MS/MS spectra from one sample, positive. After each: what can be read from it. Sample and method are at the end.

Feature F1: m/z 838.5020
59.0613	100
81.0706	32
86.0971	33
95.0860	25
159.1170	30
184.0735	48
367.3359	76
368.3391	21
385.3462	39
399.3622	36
By mass alone: 159.1170 C12H15+, 95.0860 C7H11+, 86.0971 C5H12N+, 81.0706 C6H9+, 59.0613 C2H7N2+. tR 926 s.

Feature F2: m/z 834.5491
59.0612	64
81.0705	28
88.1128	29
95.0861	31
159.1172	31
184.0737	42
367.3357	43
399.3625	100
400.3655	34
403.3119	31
By mass alone: 159.1172 C12H15+, 95.0861 C7H11+, 88.1128 C5H14N+, 81.0705 C6H9+, 59.0612 C2H7N2+. tR 926 s.

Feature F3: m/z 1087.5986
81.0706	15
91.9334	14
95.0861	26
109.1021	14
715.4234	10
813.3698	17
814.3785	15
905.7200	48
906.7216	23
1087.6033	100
By mass alone: 109.1021 C8H13+, 95.0861 C7H11+, 81.0706 C6H9+. tR 927 s.

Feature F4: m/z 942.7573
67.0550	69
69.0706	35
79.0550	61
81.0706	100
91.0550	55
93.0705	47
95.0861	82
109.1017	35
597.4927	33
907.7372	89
Ion formula probably C61H100NO6+. Estimated probability 0.88. tR 927 s.
Peak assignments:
m/z 597.4927 C39H65O4+
m/z 109.1017 C8H13+
m/z 95.0861 C7H11+
m/z 93.0705 C7H9+
m/z 91.0550 C7H7+
m/z 81.0706 C6H9+
m/z 79.0550 C6H7+
m/z 69.0706 C5H9+
m/z 67.0550 C5H7+

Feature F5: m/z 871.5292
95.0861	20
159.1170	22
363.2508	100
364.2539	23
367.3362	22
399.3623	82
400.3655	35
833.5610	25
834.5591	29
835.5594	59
Neutral losses: HCl to 835.5594. By mass alone: 95.0861 C7H11+. tR 927 s.

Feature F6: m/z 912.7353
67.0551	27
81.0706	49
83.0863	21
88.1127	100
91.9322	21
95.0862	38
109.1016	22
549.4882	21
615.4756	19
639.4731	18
By mass alone: 109.1016 C8H13+, 95.0862 C7H11+, 88.1127 C5H14N+, 83.0863 C6H11+, 81.0706 C6H9+, 67.0551 C5H7+. tR 928 s.

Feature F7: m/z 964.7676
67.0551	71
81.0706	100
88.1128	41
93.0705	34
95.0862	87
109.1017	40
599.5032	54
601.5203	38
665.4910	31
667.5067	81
By mass alone: 109.1017 C8H13+, 95.0862 C7H11+, 93.0705 C7H9+, 88.1128 C5H14N+, 81.0706 C6H9+, 67.0551 C5H7+. tR 929 s.

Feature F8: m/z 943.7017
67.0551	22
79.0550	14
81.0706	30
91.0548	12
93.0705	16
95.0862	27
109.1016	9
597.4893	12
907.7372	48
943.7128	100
Ion formula probably C58H96NaO8+. Another ion of the same compound would help confirm this. Estimated probability 0.55. tR 929 s.
Peak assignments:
m/z 943.7128 C58H96NaO8+ precursor
m/z 109.1016 C8H13+
m/z 95.0862 C7H11+
m/z 93.0705 C7H9+
m/z 91.0548 C7H7+
m/z 81.0706 C6H9+
m/z 79.0550 C6H7+
m/z 67.0551 C5H7+

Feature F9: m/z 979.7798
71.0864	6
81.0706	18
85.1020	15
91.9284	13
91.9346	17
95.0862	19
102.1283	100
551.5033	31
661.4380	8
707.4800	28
By mass alone: 102.1283 C6H16N+, 95.0862 C7H11+, 85.1020 C6H13+, 81.0706 C6H9+, 71.0864 C5H11+. tR 929 s.

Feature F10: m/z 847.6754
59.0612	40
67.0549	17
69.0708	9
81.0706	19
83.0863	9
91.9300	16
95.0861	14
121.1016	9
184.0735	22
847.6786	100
By mass alone: 121.1016 C9H13+, 95.0861 C7H11+, 83.0863 C6H11+, 81.0706 C6H9+, 69.0708 C5H9+, 67.0549 C5H7+, 59.0612 C2H7N2+. tR 930 s.

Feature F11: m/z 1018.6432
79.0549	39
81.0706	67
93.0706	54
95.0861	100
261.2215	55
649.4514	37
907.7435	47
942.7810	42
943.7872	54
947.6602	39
By mass alone: 95.0861 C7H11+, 93.0706 C7H9+, 81.0706 C6H9+, 79.0549 C6H7+. tR 930 s.

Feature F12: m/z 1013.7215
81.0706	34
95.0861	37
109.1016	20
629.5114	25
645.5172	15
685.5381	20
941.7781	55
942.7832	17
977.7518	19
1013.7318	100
Neutral losses: HCl to 977.7518. By mass alone: 109.1016 C8H13+, 95.0861 C7H11+, 81.0706 C6H9+. tR 930 s.

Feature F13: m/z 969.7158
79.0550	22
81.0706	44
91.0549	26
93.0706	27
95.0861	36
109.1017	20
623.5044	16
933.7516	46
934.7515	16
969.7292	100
By mass alone: 109.1017 C8H13+, 95.0861 C7H11+, 93.0706 C7H9+, 91.0549 C7H7+, 81.0706 C6H9+, 79.0550 C6H7+. Often a marker: 91.0549 (benzyl or tropylium); isomers are possible. tR 931 s.

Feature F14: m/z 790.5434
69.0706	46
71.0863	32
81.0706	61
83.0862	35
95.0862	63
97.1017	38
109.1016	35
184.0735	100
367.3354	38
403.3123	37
By mass alone: 109.1016 C8H13+, 97.1017 C7H13+, 95.0862 C7H11+, 83.0862 C6H11+, 81.0706 C6H9+, 71.0863 C5H11+, 69.0706 C5H9+. tR 931 s.

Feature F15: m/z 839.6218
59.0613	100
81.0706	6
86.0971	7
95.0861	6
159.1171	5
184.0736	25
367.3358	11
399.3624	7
By mass alone: 159.1171 C12H15+, 95.0861 C7H11+, 86.0971 C5H12N+, 81.0706 C6H9+, 59.0613 C2H7N2+. tR 932 s.

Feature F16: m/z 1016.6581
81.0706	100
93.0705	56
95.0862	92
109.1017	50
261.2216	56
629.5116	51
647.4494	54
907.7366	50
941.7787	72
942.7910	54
By mass alone: 109.1017 C8H13+, 95.0862 C7H11+, 93.0705 C7H9+, 81.0706 C6H9+. tR 932 s.

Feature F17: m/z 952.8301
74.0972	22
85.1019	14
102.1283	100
Ion formula probably C61H110NO6+. Estimated probability 0.69. tR 932 s.
Peak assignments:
m/z 85.1019 C6H13+

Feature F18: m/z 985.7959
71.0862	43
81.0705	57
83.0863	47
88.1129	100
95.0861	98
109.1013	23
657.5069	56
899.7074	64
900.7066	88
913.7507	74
Ion formula probably C63H105N2O6+. Another ion of the same compound would help confirm this. Estimated probability 0.89. tR 934 s.
Peak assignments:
m/z 913.7507 C60H99NO5+•
m/z 900.7066 C58H94NO6+ loss of C5H11N
m/z 899.7074 C58H93NO6+•
m/z 109.1013 C8H13+
m/z 95.0861 C7H11+
m/z 88.1129 C5H14N+
m/z 83.0863 C6H11+
m/z 81.0705 C6H9+
m/z 71.0862 C5H11+

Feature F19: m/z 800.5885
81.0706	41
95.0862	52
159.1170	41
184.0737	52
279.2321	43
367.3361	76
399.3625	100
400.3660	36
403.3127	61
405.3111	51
By mass alone: 95.0862 C7H11+, 81.0706 C6H9+. tR 934 s.

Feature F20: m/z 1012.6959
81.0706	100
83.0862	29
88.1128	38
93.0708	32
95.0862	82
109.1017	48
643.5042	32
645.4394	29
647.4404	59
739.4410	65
By mass alone: 109.1017 C8H13+, 95.0862 C7H11+, 93.0708 C7H9+, 88.1128 C5H14N+, 83.0862 C6H11+, 81.0706 C6H9+. tR 935 s.

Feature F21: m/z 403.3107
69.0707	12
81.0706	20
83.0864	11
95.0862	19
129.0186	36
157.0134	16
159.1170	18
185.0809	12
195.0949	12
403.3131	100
By mass alone: 95.0862 C7H11+, 83.0864 C6H11+, 81.0706 C6H9+, 69.0707 C5H9+. tR 935 s.

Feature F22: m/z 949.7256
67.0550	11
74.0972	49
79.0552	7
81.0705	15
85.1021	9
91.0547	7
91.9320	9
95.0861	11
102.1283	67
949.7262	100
Ion formula probably C61H98NaO6+. This scan alone may not settle the call. tR 936 s.

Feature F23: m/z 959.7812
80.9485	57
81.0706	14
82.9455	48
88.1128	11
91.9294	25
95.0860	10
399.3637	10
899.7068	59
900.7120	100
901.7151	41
Ion formula probably C61H103N2O6+. Another ion of the same compound would help confirm this. Estimated probability 0.74. tR 936 s.
Peak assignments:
m/z 900.7120 C58H94NO6+ loss of C3H9N
m/z 899.7068 C58H93NO6+•
m/z 399.3637 C28H47O+
m/z 95.0860 C7H11+
m/z 88.1128 C5H14N+
m/z 81.0706 C6H9+

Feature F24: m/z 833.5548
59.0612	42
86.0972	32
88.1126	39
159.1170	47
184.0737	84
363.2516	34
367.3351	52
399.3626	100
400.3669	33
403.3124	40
By mass alone: 159.1170 C12H15+, 88.1126 C5H14N+, 86.0972 C5H12N+, 59.0612 C2H7N2+. tR 936 s.

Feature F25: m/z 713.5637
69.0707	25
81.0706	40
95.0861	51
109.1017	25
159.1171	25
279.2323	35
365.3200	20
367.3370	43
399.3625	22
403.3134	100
Ranked ion formulas (unconfirmed): C45H78O4P+, score 0.13. By mass alone: 159.1171 C12H15+, 109.1017 C8H13+, 95.0861 C7H11+, 81.0706 C6H9+, 69.0707 C5H9+. tR 936 s.

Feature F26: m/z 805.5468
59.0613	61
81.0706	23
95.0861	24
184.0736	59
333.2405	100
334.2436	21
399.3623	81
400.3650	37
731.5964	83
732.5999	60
By mass alone: 95.0861 C7H11+, 81.0706 C6H9+, 59.0613 C2H7N2+. tR 937 s.

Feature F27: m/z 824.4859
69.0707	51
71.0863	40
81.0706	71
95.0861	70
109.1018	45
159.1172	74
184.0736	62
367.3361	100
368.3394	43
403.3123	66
By mass alone: 159.1172 C12H15+, 109.1018 C8H13+, 95.0861 C7H11+, 81.0706 C6H9+, 71.0863 C5H11+, 69.0707 C5H9+. tR 937 s.

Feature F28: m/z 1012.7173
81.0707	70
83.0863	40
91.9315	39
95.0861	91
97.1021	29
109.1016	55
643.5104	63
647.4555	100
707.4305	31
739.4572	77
By mass alone: 109.1016 C8H13+, 97.1021 C7H13+, 95.0861 C7H11+, 83.0863 C6H11+, 81.0707 C6H9+. tR 939 s.

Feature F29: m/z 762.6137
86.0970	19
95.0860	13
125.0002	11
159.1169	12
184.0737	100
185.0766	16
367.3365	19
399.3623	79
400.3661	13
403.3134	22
By mass alone: 95.0860 C7H11+, 86.0970 C5H12N+. tR 939 s.

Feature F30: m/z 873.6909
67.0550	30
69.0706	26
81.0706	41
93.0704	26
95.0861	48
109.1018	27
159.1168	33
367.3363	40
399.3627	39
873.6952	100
Ion formula probably C55H94NaO6+. tR 939 s.
Peak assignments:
m/z 873.6952 C55H94NaO6+ precursor
m/z 159.1168 C12H15+
m/z 109.1018 C8H13+
m/z 95.0861 C7H11+
m/z 93.0704 C7H9+
m/z 81.0706 C6H9+
m/z 69.0706 C5H9+
m/z 67.0550 C5H7+

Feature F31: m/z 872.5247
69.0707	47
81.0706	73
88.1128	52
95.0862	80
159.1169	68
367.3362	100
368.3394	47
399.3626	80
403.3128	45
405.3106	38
By mass alone: 95.0862 C7H11+, 88.1128 C5H14N+, 81.0706 C6H9+, 69.0707 C5H9+. tR 940 s.

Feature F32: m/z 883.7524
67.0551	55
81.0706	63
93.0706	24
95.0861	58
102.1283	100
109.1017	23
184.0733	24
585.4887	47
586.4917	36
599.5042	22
By mass alone: 109.1017 C8H13+, 102.1283 C6H16N+, 95.0861 C7H11+, 93.0706 C7H9+, 81.0706 C6H9+, 67.0551 C5H7+. tR 940 s.

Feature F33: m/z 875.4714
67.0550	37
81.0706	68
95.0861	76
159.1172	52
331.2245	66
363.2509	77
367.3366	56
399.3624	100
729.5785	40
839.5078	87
By mass alone: 159.1172 C12H15+, 95.0861 C7H11+, 81.0706 C6H9+, 67.0550 C5H7+. tR 940 s.

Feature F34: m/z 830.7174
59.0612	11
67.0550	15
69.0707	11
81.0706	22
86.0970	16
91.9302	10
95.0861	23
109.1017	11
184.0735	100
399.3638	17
By mass alone: 109.1017 C8H13+, 95.0861 C7H11+, 86.0970 C5H12N+, 81.0706 C6H9+, 69.0707 C5H9+, 67.0550 C5H7+, 59.0612 C2H7N2+. tR 940 s.

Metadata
Sample origin: Homo sapiens
MS platform: Q-Exactive
Study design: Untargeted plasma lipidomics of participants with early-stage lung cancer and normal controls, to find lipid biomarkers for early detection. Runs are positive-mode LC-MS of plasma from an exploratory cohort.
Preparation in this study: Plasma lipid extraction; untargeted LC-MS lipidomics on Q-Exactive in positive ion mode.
Clinical group: early-stage lung cancer
Material: plasma
Method: positive mode LC-MS, Q-Exactive
Study: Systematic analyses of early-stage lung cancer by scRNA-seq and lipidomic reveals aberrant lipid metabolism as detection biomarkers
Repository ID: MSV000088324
